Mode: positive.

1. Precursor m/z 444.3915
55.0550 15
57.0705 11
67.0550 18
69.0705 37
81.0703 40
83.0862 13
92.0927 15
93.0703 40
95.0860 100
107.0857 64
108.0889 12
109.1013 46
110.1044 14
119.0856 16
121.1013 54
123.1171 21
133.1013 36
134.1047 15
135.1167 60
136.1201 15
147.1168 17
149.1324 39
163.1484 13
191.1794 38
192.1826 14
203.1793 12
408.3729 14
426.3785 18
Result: Fragments with one fitting formula: 163.1484 C12H19+, 149.1324 C11H17+, 147.1168 C11H15+, 135.1167 C10H15+, 133.1013 C10H13+, 123.1171 C9H15+, 121.1013 C9H13+, 119.0856 C9H11+, 109.1013 C8H13+, 107.0857 C8H11+, 95.0860 C7H11+, 93.0703 C7H9+, 81.0703 C6H9+. Collision energy 27.5.

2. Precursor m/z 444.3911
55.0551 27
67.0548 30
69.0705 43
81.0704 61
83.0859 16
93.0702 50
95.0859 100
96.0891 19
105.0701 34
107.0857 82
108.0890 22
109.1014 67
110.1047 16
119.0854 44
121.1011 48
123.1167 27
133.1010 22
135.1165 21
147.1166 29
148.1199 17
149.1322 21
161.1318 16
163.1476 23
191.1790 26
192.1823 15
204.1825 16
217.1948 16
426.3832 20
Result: Fragments with one fitting formula: 149.1322 C11H17+, 147.1166 C11H15+, 135.1165 C10H15+, 133.1010 C10H13+, 123.1167 C9H15+, 121.1011 C9H13+, 119.0854 C9H11+, 109.1014 C8H13+, 107.0857 C8H11+, 105.0701 C8H9+, 95.0859 C7H11+, 93.0702 C7H9+, 83.0859 C6H11+, 81.0704 C6H9+, 67.0548 C5H7+. Collision energy 27.5.

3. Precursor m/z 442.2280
55.0551 36 C4H7+
57.0343 21 C3H5O+
59.0499 25 C3H7O+
61.0293 11 C2H5O2+
69.0342 54 C4H5O+
69.0706 19 C5H9+
81.0340 16 C5H5O+
81.0704 33 C6H9+
83.0497 23 C5H7O+
83.0861 47 C6H11+
85.0289 100 C4H5O2+
87.0446 23 C4H7O2+
95.0858 34 C7H11+
97.0287 60 C5H5O2+
99.0443 9 C5H7O2+
101.0598 15 C5H9O2+
101.0962 24 C6H13O+
109.0288 14 C6H5O2+
113.0963 33 C7H13O+
115.0392 22 C5H7O3+
115.0755 45 C6H11O2+
127.0388 28 C6H7O3+
127.0754 20 C7H11O2+
131.1067 23 C7H15O2+
133.0494 19 C5H9O4+
145.0495 21 C6H9O4+
163.0966 14 C7H15O4+
193.0857 9 C11H13O3+
Result: C18H36NO11+; most likely C18H32O11 as [M+NH4]+. No structure assigned. Estimated probability 0.84. Collision energy 27.5.
Chance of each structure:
  NCCCCCCOC1OC(CO)C(OC2OC(CO)C(O)C(O)C2O)C(O)C1O as [M+H]+: 0.05
  CC(=CCOC1OC(COC2OCC(O)(CO)C2O)C(O)C(O)C1O)C(C)(C)O as [M+NH4]+: 0.05
  other: 0.90

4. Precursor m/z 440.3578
55.0550 5 C4H7+
57.0707 38 C4H9+
67.0548 5 C5H7+
69.0704 7 C5H9+
71.0862 31 C5H11+
73.0652 8 C4H9O+
81.0704 5 C6H9+
83.0860 8 C6H11+
85.1017 27 C6H13+
87.0446 2
89.0601 100 C4H9O2+
93.0701 7 C7H9+
95.0858 7 C7H11+
105.0702 5 C8H9+
107.0703 2
107.0859 9 C8H11+
109.1014 5 C8H13+
119.0855 8 C9H11+
121.1012 5 C9H13+
123.1164 2
133.0856 28 C6H13O3+
135.1166 4 C10H15+
145.1011 5 C11H13+
177.1117 11 C8H17O4+
229.2157 8 C14H29O2+
273.2410 2
283.1739 15
423.3304 38
Result: Tentatively CCCCCCCCCCOCCOCCOCCOCCOCCOCCO or a related isomer (C22H46O7, [M+NH4]+). Likely class: Organooxygen compounds. Estimated probability 0.51. Collision energy 27.5.
Chance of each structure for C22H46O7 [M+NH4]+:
  CCCCCCCCCCOCCOCCOCCOCCOCCOCCO: 0.35
  other: 0.65

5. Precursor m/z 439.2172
55.0550 5 C4H7+
57.0343 8 C3H5O+
59.0498 1
61.0291 1
67.0549 74 C5H7+
69.0341 20 C4H5O+
69.0705 1
71.0497 10 C4H7O+
73.0290 2
81.0340 1
81.0703 12 C6H9+
83.0859 5 C6H11+
85.0289 19 C4H5O2+
85.0652 5 C5H9O+
87.0446 9 C4H7O2+
91.0551 1
93.0701 1
95.0860 5 C7H11+
97.0286 15 C5H5O2+
107.0857 3
109.1014 100 C8H13+
115.0389 8 C5H7O3+
125.0962 3
127.0389 2
127.1116 23 C8H15O+
133.0495 6 C5H9O4+
145.0495 3
145.1223 1
Result: C19H35O11+; most likely C19H34O11 as [M+H]+. No structure assigned. Likely class: Fatty Acyls. Estimated probability 0.85. Collision energy 27.5.

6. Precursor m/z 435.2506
55.0551 25 C4H7+
57.0343 13 C3H5O+
67.0549 71 C5H7+
69.0706 27 C5H9+
79.0547 23 C6H7+
81.0704 74 C6H9+
83.0861 11 C6H11+
91.0545 13 C7H7+
93.0703 25 C7H9+
95.0859 72 C7H11+
97.1016 8 C7H13+
98.9845 100 H4O4P+
105.0702 12 C8H9+
107.0857 16 C8H11+
109.1015 25 C8H13+
119.0856 15 C9H11+
121.1010 17 C9H13+
123.1169 10 C9H15+
133.1010 8 C10H13+
135.1167 7 C10H15+
147.0439 23 C9H7O2+
148.0474 9
149.1326 7 C11H17+
155.0102 43 C3H8O5P+
199.1483 7 C15H19+
245.2251 11
263.2366 32 C18H31O+
337.2735 32 C21H37O3+
Result: A weak lead: LPA 18:2, C21H39O7P, [M+H]+. Estimated probability 0.50. Collision energy 27.5.

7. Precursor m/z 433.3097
55.0550 48 C4H7+
59.0499 67 C3H7O+
67.0550 21 C5H7+
79.0547 21 C6H7+
81.0703 23 C6H9+
85.0653 100 C5H9O+
91.0547 62 C7H7+
93.0702 35 C7H9+
95.0859 28 C7H11+
105.0702 55 C8H9+
107.0857 28 C8H11+
109.1013 15 C8H13+
117.0698 24 C9H9+
119.0856 81 C9H11+
121.1011 23 C9H13+
125.0962 25 C8H13O+
129.0698 15 C10H9+
131.0855 28 C10H11+
133.1012 26 C10H13+
137.0960 23 C9H13O+
142.0776 21 C11H10+•
143.0858 24 C11H11+
145.1009 31 C11H13+
151.1116 21 C10H15O+
157.1009 27 C12H13+
169.1009 13 C13H13+
171.1169 17 C13H15+
183.1164 17 C14H15+
Result: Ion formula probably C30H41O2+. Likely class: Prenol lipids. Estimated probability 0.81. Collision energy 27.5.
Chance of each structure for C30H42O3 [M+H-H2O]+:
  CC(C=CC=C(C)C=CC1=C(C)CC(O)CC1(C)C)=CC=CC=C(C)C=CC(=O)C(C)(C)O: 0.06
  CC(C=CC=C(C)C=CC12OC1(C)CC(O)CC2(C)C)=CC=CC=C(C)C=CC=C(C)CO (in silico): 0.05
  other: 0.89

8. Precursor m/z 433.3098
55.0550 70 C4H7+
59.0499 74 C3H7O+
67.0549 15 C5H7+
79.0545 24 C6H7+
81.0703 42 C6H9+
85.0652 100 C5H9O+
91.0546 74 C7H7+
93.0702 52 C7H9+
95.0857 32 C7H11+
105.0702 55 C8H9+
107.0859 38 C8H11+
109.1014 27 C8H13+
117.0700 14 C9H9+
119.0855 74 C9H11+
125.0959 12 C8H13O+
129.0697 28 C10H9+
131.0851 29 C10H11+
133.1011 26 C10H13+
135.1168 14 C10H15+
137.0959 40 C9H13O+
143.0851 25 C11H11+
145.1011 35 C11H13+
149.0955 12 C10H13O+
151.1114 29 C10H15O+
157.1010 31 C12H13+
159.1167 13 C12H15+
169.1006 16 C13H13+
183.1167 15 C14H15+
Result: Ion formula probably C30H41O2+. Likely class: Prenol lipids. Estimated probability 0.81. Collision energy 27.5.
Chance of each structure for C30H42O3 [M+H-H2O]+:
  CC(C=CC=C(C)C=CC1=C(C)CC(O)CC1(C)C)=CC=CC=C(C)C=CC(=O)C(C)(C)O: 0.06
  CC(C=CC=C(C)C=CC12OC1(C)CC(O)CC2(C)C)=CC=CC=C(C)C=CC=C(C)CO (in silico): 0.05
  other: 0.89

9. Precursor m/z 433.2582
55.0551 6 C4H7+
67.0549 38 C5H7+
69.0706 6 C5H9+
79.0548 10 C6H7+
81.0704 42 C6H9+
83.0860 6 C6H11+
91.0546 17 C7H7+
93.0702 10 C7H9+
95.0859 42 C7H11+
105.0701 5 C8H9+
107.0859 8 C8H11+
109.1014 18 C8H13+
111.0804 3
119.0492 31 C8H7O+
119.0855 6 C9H11+
121.1013 8 C9H13+
123.1169 7 C9H15+
131.0856 3
133.1011 10 C10H13+
135.1171 7 C10H15+
147.0439 100 C9H7O2+
149.1322 3
151.1115 3
159.1169 3
165.0544 7 C9H9O3+
215.1791 8 C16H23+
233.1895 5 C16H25O+
251.2004 14 C16H27O2+
Result: C25H37O6+; most likely C25H36O6 as [M+H]+. No structure assigned. Estimated probability 0.84. Collision energy 27.5.

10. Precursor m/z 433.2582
55.0551 4
67.0549 19 C5H7+
69.0704 2
79.0548 6 C6H7+
81.0704 23 C6H9+
83.0860 2
91.0546 10 C7H7+
93.0702 7 C7H9+
95.0859 23 C7H11+
97.0653 1
105.0701 3
107.0857 4 C8H11+
109.1015 11 C8H13+
119.0492 25 C8H7O+
119.0859 3
121.1012 6 C9H13+
123.1166 3
131.0855 2
133.1011 5 C10H13+
135.1165 3
137.1322 2
147.0439 100 C9H7O2+
149.1322 1
151.1117 3
165.0543 13 C9H9O3+
215.1794 6 C16H23+
233.1894 3
251.2000 9 C16H27O2+
Result: C25H37O6+; most likely C25H36O6 as [M+H]+. No structure assigned. Estimated probability 0.84. Collision energy 27.5.

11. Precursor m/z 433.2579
67.0549 20 C5H7+
79.0548 24 C6H7+
81.0704 25 C6H9+
91.0546 34 C7H7+
93.0703 31 C7H9+
95.0860 22 C7H11+
105.0702 44 C8H9+
107.0858 34 C8H11+
117.0701 14 C9H9+
119.0857 37 C9H11+
121.1010 13 C9H13+
129.0699 19 C10H9+
131.0854 32 C10H11+
133.1010 23 C10H13+
143.0855 32 C11H11+
145.1009 22 C11H13+
147.1167 26 C11H15+
155.0856 20 C12H11+
157.1011 19 C12H13+
159.1165 23 C12H15+
161.1323 23 C12H17+
175.0753 22 C11H11O2+
183.1165 23 C14H15+
227.1061 15 C15H15O2+
229.1212 15
337.2158 100 C23H29O2+
355.2264 78 C23H31O3+
373.2369 51 C23H33O4+
Result: Tentatively Oleandrigenin, CC(=O)OC1CC2(O)C3CCC4CC(O)CCC4(C)C3CCC2(C)C1C1=CC(=O)OC1 or a related isomer (C25H36O6, [M+H]+). Likely class: Steroids and steroid derivatives. Estimated probability 0.51. Collision energy 27.5.
Chance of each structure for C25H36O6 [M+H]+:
  Oleandrigenin, CC(=O)OC1CC2(O)C3CCC4CC(O)CCC4(C)C3CCC2(C)C1C1=CC(=O)OC1: 0.26
  gitoxigenin 3-acetate, CC(=O)OC1CCC2(C)C(CCC3C2CCC2(C)C(C4=CC(=O)OC4)C(O)CC32O)C1: 0.04
  CC(=O)OC1CCC2(C)C(CCC3C2CCC2(C)C(O)(C4=CC(=O)OC4)CCC32O)C1: 0.03
  other: 0.67

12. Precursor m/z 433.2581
67.0550 21 C5H7+
79.0547 31 C6H7+
81.0704 38 C6H9+
91.0546 34 C7H7+
93.0703 37 C7H9+
95.0859 28 C7H11+
105.0701 42 C8H9+
107.0857 52 C8H11+
117.0701 17 C9H9+
119.0856 38 C9H11+
121.1014 18 C9H13+
129.0697 20 C10H9+
131.0852 35 C10H11+
133.1012 23 C10H13+
143.0853 29 C11H11+
145.1013 30 C11H13+
147.1165 22 C11H15+
157.1009 23 C12H13+
159.1165 27 C12H15+
161.1323 15 C12H17+
175.0749 24 C11H11O2+
183.1172 18 C14H15+
197.1315 17
229.1215 17 C15H17O2+
243.1371 22
337.2154 57 C23H29O2+
355.2257 100
373.2365 62 C23H33O4+
Result: Composition C25H37O6+; not identified further. Likely class: Steroids and steroid derivatives. Estimated probability 1.00. Collision energy 27.5.

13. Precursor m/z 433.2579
67.0550 17 C5H7+
79.0547 23 C6H7+
81.0704 35 C6H9+
91.0546 48 C7H7+
93.0703 40 C7H9+
95.0860 22 C7H11+
105.0701 59 C8H9+
107.0857 36 C8H11+
109.1013 16 C8H13+
117.0700 21 C9H9+
119.0856 46 C9H11+
129.0699 22 C10H9+
131.0855 31 C10H11+
133.1010 24 C10H13+
135.1162 17 C10H15+
143.0853 30 C11H11+
145.1011 32 C11H13+
147.1170 32 C11H15+
155.0851 18 C12H11+
157.1012 25 C12H13+
159.1168 35 C12H15+
161.1325 26 C12H17+
175.0750 28 C11H11O2+
183.1168 22 C14H15+
229.1217 17 C15H17O2+
337.2157 92 C23H29O2+
355.2261 100 C23H31O3+
373.2363 60
Result: Tentatively Oleandrigenin, CC(=O)OC1CC2(O)C3CCC4CC(O)CCC4(C)C3CCC2(C)C1C1=CC(=O)OC1 or a related isomer (C25H36O6, [M+H]+). Likely class: Steroids and steroid derivatives. Estimated probability 0.51. Collision energy 27.5.
Chance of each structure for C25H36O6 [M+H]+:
  Oleandrigenin, CC(=O)OC1CC2(O)C3CCC4CC(O)CCC4(C)C3CCC2(C)C1C1=CC(=O)OC1: 0.26
  gitoxigenin 3-acetate, CC(=O)OC1CCC2(C)C(CCC3C2CCC2(C)C(C4=CC(=O)OC4)C(O)CC32O)C1: 0.04
  CC(=O)OC1CCC2(C)C(CCC3C2CCC2(C)C(O)(C4=CC(=O)OC4)CCC32O)C1: 0.03
  other: 0.67

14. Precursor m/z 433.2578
67.0550 22 C5H7+
79.0547 21 C6H7+
81.0704 38 C6H9+
91.0546 37 C7H7+
93.0702 37 C7H9+
95.0859 22 C7H11+
105.0702 52 C8H9+
107.0858 33 C8H11+
109.1014 18 C8H13+
119.0856 40 C9H11+
121.1014 18 C9H13+
129.0698 21 C10H9+
131.0855 39 C10H11+
133.1010 30 C10H13+
143.0854 29 C11H11+
145.1011 31 C11H13+
147.1167 31 C11H15+
155.0850 18 C12H11+
157.1010 25 C12H13+
159.1167 31 C12H15+
161.1322 25 C12H17+
175.0754 27 C11H11O2+
183.1167 23 C14H15+
227.1062 22 C15H15O2+
229.1222 20 C15H17O2+
337.2155 100 C23H29O2+
355.2258 87 C23H31O3+
373.2363 59 C23H33O4+
Result: Tentatively Oleandrigenin, CC(=O)OC1CC2(O)C3CCC4CC(O)CCC4(C)C3CCC2(C)C1C1=CC(=O)OC1 or a related isomer (C25H36O6, [M+H]+). Likely class: Steroids and steroid derivatives. Estimated probability 0.51. Collision energy 27.5.
Chance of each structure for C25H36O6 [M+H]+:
  Oleandrigenin, CC(=O)OC1CC2(O)C3CCC4CC(O)CCC4(C)C3CCC2(C)C1C1=CC(=O)OC1: 0.26
  gitoxigenin 3-acetate, CC(=O)OC1CCC2(C)C(CCC3C2CCC2(C)C(C4=CC(=O)OC4)C(O)CC32O)C1: 0.04
  CC(=O)OC1CCC2(C)C(CCC3C2CCC2(C)C(O)(C4=CC(=O)OC4)CCC32O)C1: 0.03
  other: 0.67

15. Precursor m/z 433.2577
60.0451 20
67.0549 22 C5H7+
79.0547 22 C6H7+
81.0704 29 C6H9+
91.0545 32 C7H7+
93.0702 36 C7H9+
95.0858 22 C7H11+
105.0701 50 C8H9+
107.0857 29 C8H11+
117.0699 17 C9H9+
119.0857 36 C9H11+
129.0698 21 C10H9+
131.0853 37 C10H11+
133.1010 23 C10H13+
143.0854 31 C11H11+
145.1011 28 C11H13+
147.1166 21 C11H15+
157.1012 22 C12H13+
159.1166 32 C12H15+
161.1320 24 C12H17+
175.0749 21 C11H11O2+
183.1165 22 C14H15+
227.1063 17 C15H15O2+
229.1218 18 C15H17O2+
337.2153 96 C23H29O2+
355.2259 100 C23H31O3+
373.2365 75 C23H33O4+
374.2392 22
Result: Tentatively Oleandrigenin, CC(=O)OC1CC2(O)C3CCC4CC(O)CCC4(C)C3CCC2(C)C1C1=CC(=O)OC1 or a related isomer (C25H36O6, [M+H]+). Likely class: Steroids and steroid derivatives. Estimated probability 0.51. Collision energy 27.5.
Chance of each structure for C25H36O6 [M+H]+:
  Oleandrigenin, CC(=O)OC1CC2(O)C3CCC4CC(O)CCC4(C)C3CCC2(C)C1C1=CC(=O)OC1: 0.26
  gitoxigenin 3-acetate, CC(=O)OC1CCC2(C)C(CCC3C2CCC2(C)C(C4=CC(=O)OC4)C(O)CC32O)C1: 0.04
  CC(=O)OC1CCC2(C)C(CCC3C2CCC2(C)C(O)(C4=CC(=O)OC4)CCC32O)C1: 0.03
  other: 0.67

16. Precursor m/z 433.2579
67.0549 17 C5H7+
79.0547 21 C6H7+
81.0704 31 C6H9+
91.0545 32 C7H7+
93.0703 31 C7H9+
95.0857 25 C7H11+
105.0701 50 C8H9+
107.0858 32 C8H11+
117.0695 14 C9H9+
119.0856 34 C9H11+
129.0697 19 C10H9+
131.0854 35 C10H11+
133.1009 26 C10H13+
135.1167 12 C10H15+
143.0855 23 C11H11+
145.1012 27 C11H13+
147.1165 25 C11H15+
157.1008 21 C12H13+
159.1165 27 C12H15+
161.1320 24 C12H17+
175.0750 25 C11H11O2+
183.1163 22 C14H15+
227.1061 16 C15H15O2+
229.1218 19 C15H17O2+
319.2040 13
337.2157 100 C23H29O2+
355.2257 94
373.2363 65
Result: Tentatively Oleandrigenin, CC(=O)OC1CC2(O)C3CCC4CC(O)CCC4(C)C3CCC2(C)C1C1=CC(=O)OC1 or a related isomer (C25H36O6, [M+H]+). Likely class: Steroids and steroid derivatives. Estimated probability 0.51. Collision energy 27.5.
Chance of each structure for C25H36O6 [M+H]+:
  Oleandrigenin, CC(=O)OC1CC2(O)C3CCC4CC(O)CCC4(C)C3CCC2(C)C1C1=CC(=O)OC1: 0.26
  gitoxigenin 3-acetate, CC(=O)OC1CCC2(C)C(CCC3C2CCC2(C)C(C4=CC(=O)OC4)C(O)CC32O)C1: 0.04
  CC(=O)OC1CCC2(C)C(CCC3C2CCC2(C)C(O)(C4=CC(=O)OC4)CCC32O)C1: 0.03
  other: 0.67

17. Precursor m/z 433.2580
67.0548 15 C5H7+
79.0547 32 C6H7+
81.0703 25 C6H9+
91.0546 34 C7H7+
93.0702 33 C7H9+
95.0858 21 C7H11+
105.0701 42 C8H9+
107.0857 40 C8H11+
119.0855 31 C9H11+
121.1013 13 C9H13+
129.0698 23 C10H9+
131.0853 31 C10H11+
133.1010 21 C10H13+
143.0853 25 C11H11+
145.1010 28 C11H13+
147.1167 17 C11H15+
155.0854 16 C12H11+
157.1010 20 C12H13+
159.1165 23 C12H15+
169.1010 17 C13H13+
175.0751 22 C11H11O2+
183.1164 19 C14H15+
197.1322 16 C15H17+
229.1223 15 C15H17O2+
243.1375 17 C16H19O2+
337.2155 49 C23H29O2+
355.2258 100 C23H31O3+
373.2362 62
Result: Tentatively Oleandrigenin, CC(=O)OC1CC2(O)C3CCC4CC(O)CCC4(C)C3CCC2(C)C1C1=CC(=O)OC1 or a related isomer (C25H36O6, [M+H]+). Likely class: Steroids and steroid derivatives. Estimated probability 0.51. Collision energy 27.5.
Chance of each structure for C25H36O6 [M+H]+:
  Oleandrigenin, CC(=O)OC1CC2(O)C3CCC4CC(O)CCC4(C)C3CCC2(C)C1C1=CC(=O)OC1: 0.26
  gitoxigenin 3-acetate, CC(=O)OC1CCC2(C)C(CCC3C2CCC2(C)C(C4=CC(=O)OC4)C(O)CC32O)C1: 0.04
  CC(=O)OC1CCC2(C)C(CCC3C2CCC2(C)C(O)(C4=CC(=O)OC4)CCC32O)C1: 0.03
  other: 0.67

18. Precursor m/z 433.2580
67.0550 19 C5H7+
79.0548 24 C6H7+
81.0704 31 C6H9+
91.0547 27 C7H7+
93.0702 33 C7H9+
105.0701 50 C8H9+
107.0858 31 C8H11+
109.1014 18 C8H13+
117.0699 18 C9H9+
119.0854 28 C9H11+
121.1014 17 C9H13+
131.0854 27 C10H11+
133.1014 21 C10H13+
135.1166 14 C10H15+
143.0853 25 C11H11+
145.1009 24 C11H13+
147.1168 24 C11H15+
155.0857 20 C12H11+
157.1010 22 C12H13+
159.1165 22 C12H15+
161.1325 24 C12H17+
175.0753 22 C11H11O2+
183.1164 20 C14H15+
227.1058 17
229.1223 18 C15H17O2+
337.2154 100 C23H29O2+
355.2260 73 C23H31O3+
373.2366 64 C23H33O4+
Result: Tentatively Oleandrigenin, CC(=O)OC1CC2(O)C3CCC4CC(O)CCC4(C)C3CCC2(C)C1C1=CC(=O)OC1 or a related isomer (C25H36O6, [M+H]+). Likely class: Steroids and steroid derivatives. Estimated probability 0.51. Collision energy 27.5.
Chance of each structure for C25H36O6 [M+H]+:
  Oleandrigenin, CC(=O)OC1CC2(O)C3CCC4CC(O)CCC4(C)C3CCC2(C)C1C1=CC(=O)OC1: 0.26
  gitoxigenin 3-acetate, CC(=O)OC1CCC2(C)C(CCC3C2CCC2(C)C(C4=CC(=O)OC4)C(O)CC32O)C1: 0.04
  CC(=O)OC1CCC2(C)C(CCC3C2CCC2(C)C(O)(C4=CC(=O)OC4)CCC32O)C1: 0.03
  other: 0.67

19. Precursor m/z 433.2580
67.0550 17 C5H7+
79.0548 26 C6H7+
81.0704 32 C6H9+
91.0546 38 C7H7+
93.0703 36 C7H9+
95.0859 19 C7H11+
105.0701 58 C8H9+
107.0857 34 C8H11+
109.1012 18 C8H13+
117.0698 17 C9H9+
119.0857 39 C9H11+
121.1011 17 C9H13+
129.0698 23 C10H9+
131.0855 35 C10H11+
133.1011 30 C10H13+
143.0853 31 C11H11+
145.1012 29 C11H13+
147.1165 25 C11H15+
157.1010 23 C12H13+
159.1165 33 C12H15+
161.1320 25 C12H17+
175.0753 26 C11H11O2+
183.1167 24 C14H15+
227.1062 17 C15H15O2+
229.1213 18
337.2156 95 C23H29O2+
355.2260 100 C23H31O3+
373.2365 66 C23H33O4+
Result: Tentatively Oleandrigenin, CC(=O)OC1CC2(O)C3CCC4CC(O)CCC4(C)C3CCC2(C)C1C1=CC(=O)OC1 or a related isomer (C25H36O6, [M+H]+). Likely class: Steroids and steroid derivatives. Estimated probability 0.51. Collision energy 27.5.
Chance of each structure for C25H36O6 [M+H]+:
  Oleandrigenin, CC(=O)OC1CC2(O)C3CCC4CC(O)CCC4(C)C3CCC2(C)C1C1=CC(=O)OC1: 0.26
  gitoxigenin 3-acetate, CC(=O)OC1CCC2(C)C(CCC3C2CCC2(C)C(C4=CC(=O)OC4)C(O)CC32O)C1: 0.04
  CC(=O)OC1CCC2(C)C(CCC3C2CCC2(C)C(O)(C4=CC(=O)OC4)CCC32O)C1: 0.03
  other: 0.67

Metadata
Study organism: Crataegus pinnatifida
Acquired on: Q Exactive
Project: Reference metabolome of Crataegus pinnatifida, several tissues, redundant spectra removed
